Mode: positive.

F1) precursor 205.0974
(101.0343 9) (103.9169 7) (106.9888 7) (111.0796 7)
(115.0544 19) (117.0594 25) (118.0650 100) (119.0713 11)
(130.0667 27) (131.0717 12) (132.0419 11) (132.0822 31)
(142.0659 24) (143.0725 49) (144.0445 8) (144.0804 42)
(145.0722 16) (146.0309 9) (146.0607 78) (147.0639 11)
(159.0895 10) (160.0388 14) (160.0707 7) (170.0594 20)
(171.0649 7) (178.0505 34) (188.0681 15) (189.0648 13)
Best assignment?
[M+H]+ of C11H12N2O2; best candidate, uncertain: Tryptophan, NC(Cc1c[nH]c2ccccc12)C(=O)O. Class: Indoles and derivatives. Confidence 0.69. tR 95 s.
Ranked candidates for C11H12N2O2 [M+H]+: Tryptophan, NC(Cc1c[nH]c2ccccc12)C(=O)O (0.69); other (0.31)
Annotated peaks: 101.0343: C3H5N2O2+; 111.0796: C7H11O+; 115.0544: C9H7+; 118.0650: C8H8N+; 130.0667: C9H8N+; 132.0822: C9H10N+; 142.0659: C10H8N+; 144.0445: C9H6NO+; 144.0804: C10H10N+; 146.0607: C9H8NO+; 160.0388: C9H6NO2+; 170.0594: C11H8NO+; 189.0648: C10H9N2O2+

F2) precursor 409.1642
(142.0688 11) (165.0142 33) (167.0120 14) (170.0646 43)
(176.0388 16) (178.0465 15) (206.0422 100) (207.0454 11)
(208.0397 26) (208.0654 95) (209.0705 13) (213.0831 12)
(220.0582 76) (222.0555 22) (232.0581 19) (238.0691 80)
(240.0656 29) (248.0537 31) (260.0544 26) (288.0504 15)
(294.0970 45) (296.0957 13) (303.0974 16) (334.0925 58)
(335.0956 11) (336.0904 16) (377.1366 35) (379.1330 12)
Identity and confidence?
Likely metal adduct ion. Confidence 0.68. tR 359 s.

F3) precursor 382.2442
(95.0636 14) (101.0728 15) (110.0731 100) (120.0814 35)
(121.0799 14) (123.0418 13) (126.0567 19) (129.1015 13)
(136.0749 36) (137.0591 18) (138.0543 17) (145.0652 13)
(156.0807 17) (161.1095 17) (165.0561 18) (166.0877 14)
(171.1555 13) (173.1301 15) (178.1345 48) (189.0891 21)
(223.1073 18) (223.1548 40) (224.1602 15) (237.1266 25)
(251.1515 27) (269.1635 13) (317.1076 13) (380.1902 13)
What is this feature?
Tentative composition C18H32N5O4+. Confidence 0.55. tR 103 s.
Ranked candidates for C18H31N5O4 [M+H]+: CC(C)CC(NC(=O)C(CC(C)C)NC(=O)C(N)Cc1cnc[nH]1)C(=O)O (0.14); CC(C)CC(N)C(=O)NC(Cc1cnc[nH]1)C(=O)NC(CC(C)C)C(=O)O (0.10); CCC(C)C(NC(=O)C(N)Cc1cnc[nH]1)C(=O)NC(CC(C)C)C(=O)O (0.06); CC(C)CC(N)C(=O)NC(CC(C)C)C(=O)NC(Cc1cnc[nH]1)C(=O)O (0.05); CCC(C)C(NC(=O)C(Cc1cnc[nH]1)NC(=O)C(N)CC(C)C)C(=O)O (0.04); other (0.61)
Annotated peaks: 101.0728: C4H9N2O+; 120.0814: C8H10N+; 123.0418: C2H7N2O4+; 126.0567: C6H8NO2+; 129.1015: C6H13N2O+; 137.0591: C8H9O2+; 138.0543: C7H8NO2+; 145.0652: C10H9O+; 156.0807: C11H10N+; 161.1095: C10H13N2+; 165.0561: C9H9O3+; 166.0877: C9H12NO2+; 173.1301: C8H17N2O2+; 178.1345: C10H16N3+; 189.0891: C7H13N2O4+; 223.1073: C11H15N2O3+; 223.1548: C11H19N4O+; 251.1515: C12H19N4O2+

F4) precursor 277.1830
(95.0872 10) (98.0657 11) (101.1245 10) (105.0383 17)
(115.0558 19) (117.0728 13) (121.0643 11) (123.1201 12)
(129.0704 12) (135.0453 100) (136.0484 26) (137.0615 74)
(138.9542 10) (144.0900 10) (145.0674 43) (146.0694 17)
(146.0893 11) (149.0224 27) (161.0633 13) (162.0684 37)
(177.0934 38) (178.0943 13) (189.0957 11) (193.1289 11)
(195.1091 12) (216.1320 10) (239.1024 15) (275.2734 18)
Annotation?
C17H25O3+; most likely C17H24O3 as [M+H]+. No structure assigned. This scan alone may not settle the call. Confidence 0.75. tR 435 s.
Ranked candidates for C17H24O3 [M+H]+: shogaol, CCCCCC=CC(=O)CCc1ccc(O)c(OC)c1 (0.22); other (0.78)
Annotated peaks: 95.0872: C7H11+; 115.0558: C9H7+; 121.0643: C8H9O+; 129.0704: C10H9+; 135.0453: C8H7O2+; 137.0615: C8H9O2+; 149.0224: C8H5O3+; 177.0934: C11H13O2+

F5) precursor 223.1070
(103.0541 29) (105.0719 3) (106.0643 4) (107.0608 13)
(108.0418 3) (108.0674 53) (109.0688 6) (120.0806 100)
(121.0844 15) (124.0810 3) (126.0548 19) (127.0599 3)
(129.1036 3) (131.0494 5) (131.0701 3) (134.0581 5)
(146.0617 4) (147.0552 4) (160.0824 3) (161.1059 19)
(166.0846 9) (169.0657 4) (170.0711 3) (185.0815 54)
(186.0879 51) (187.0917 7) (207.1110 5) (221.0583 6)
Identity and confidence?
[M+H]+ of C11H14N2O3; probably Glycyl-phenylalanine, NCC(=O)NC(Cc1ccccc1)C(=O)O or a near isomer. Class: Carboxylic acids and derivatives. Confidence 0.71. tR 58 s.
Ranked candidates for C11H14N2O3 [M+H]+: Glycyl-phenylalanine, NCC(=O)NC(Cc1ccccc1)C(=O)O (0.71); other (0.29)
Annotated peaks: 103.0541: C8H7+; 107.0608: C6H7N2+; 108.0674: C3H10NO3+; 120.0806: C8H10N+; 126.0548: C6H8NO2+; 131.0494: C9H7O+

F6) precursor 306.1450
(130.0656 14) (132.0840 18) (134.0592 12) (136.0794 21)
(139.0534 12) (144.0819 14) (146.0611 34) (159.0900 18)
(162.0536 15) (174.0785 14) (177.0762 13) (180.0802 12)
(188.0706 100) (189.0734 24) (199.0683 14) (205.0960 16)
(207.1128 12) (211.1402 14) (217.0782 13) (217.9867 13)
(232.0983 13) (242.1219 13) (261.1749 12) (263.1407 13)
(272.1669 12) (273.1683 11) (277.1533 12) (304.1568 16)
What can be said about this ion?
Tentative composition C15H20N3O4+. Confidence 0.56. tR 126 s.
Ranked candidates for C15H19N3O4 [M+H]+: Thr-Trp, CC(O)C(N)C(=O)NC(Cc1c[nH]c2ccccc12)C(=O)O (0.14); other (0.86)
Annotated peaks: 130.0656: C9H8N+; 134.0592: C8H8NO+; 139.0534: C11H7+; 144.0819: C10H10N+; 146.0611: C9H8NO+; 162.0536: C9H8NO2+; 180.0802: C13H10N+; 188.0706: C11H10NO2+; 205.0960: C11H13N2O2+; 207.1128: C11H15N2O2+; 217.0782: C15H9N2+; 232.0983: C13H14NO3+; 263.1407: C14H19N2O3+

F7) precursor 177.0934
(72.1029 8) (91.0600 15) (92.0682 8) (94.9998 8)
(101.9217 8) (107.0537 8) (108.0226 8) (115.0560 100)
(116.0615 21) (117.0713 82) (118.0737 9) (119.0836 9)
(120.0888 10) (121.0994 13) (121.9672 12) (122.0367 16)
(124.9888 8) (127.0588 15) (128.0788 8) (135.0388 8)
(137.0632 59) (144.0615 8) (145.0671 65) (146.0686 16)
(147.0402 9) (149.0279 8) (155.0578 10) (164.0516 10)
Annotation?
Composition C11H13O2+; not identified further. tR 425 s.

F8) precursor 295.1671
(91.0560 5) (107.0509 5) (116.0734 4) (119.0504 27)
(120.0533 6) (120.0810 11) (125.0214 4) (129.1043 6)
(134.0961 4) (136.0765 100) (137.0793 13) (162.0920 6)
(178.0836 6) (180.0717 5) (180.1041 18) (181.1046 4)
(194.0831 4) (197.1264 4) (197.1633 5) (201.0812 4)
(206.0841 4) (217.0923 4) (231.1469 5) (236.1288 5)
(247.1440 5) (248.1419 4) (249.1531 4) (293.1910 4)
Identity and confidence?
C15H23N2O4+; most likely C15H22N2O4 as [M+H]+. No structure assigned. Class: Carboxylic acids and derivatives. Confidence 0.80. tR 192 s.
Annotated peaks: 91.0560: C7H7+; 107.0509: C7H7O+; 119.0504: C8H7O+; 120.0810: C8H10N+; 129.1043: C6H13N2O+; 136.0765: C8H10NO+; 162.0920: C10H12NO+; 180.1041: C10H14NO2+; 194.0831: C10H12NO3+; 197.1633: C11H21N2O+; 236.1288: C13H18NO3+; 247.1440: C14H19N2O2+

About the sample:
Species: Homo sapiens
Instrument: maXis
Study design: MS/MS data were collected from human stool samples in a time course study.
Material: stool
Method: maXis instrument, MS/MS
Project: Human Stool Study from Human Stool
Keywords: Human, Time Course, Stool
